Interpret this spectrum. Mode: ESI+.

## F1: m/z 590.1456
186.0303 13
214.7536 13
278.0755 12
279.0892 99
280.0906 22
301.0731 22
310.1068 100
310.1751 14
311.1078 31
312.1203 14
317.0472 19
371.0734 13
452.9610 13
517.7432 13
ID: Tentative formulas, best first: C22H28N3O16+ (80% of fragment height). It comes off at 3.4 min.

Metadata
Mass spectrometer: maXis
Method: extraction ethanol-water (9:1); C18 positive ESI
Run type: pooled QC
Study: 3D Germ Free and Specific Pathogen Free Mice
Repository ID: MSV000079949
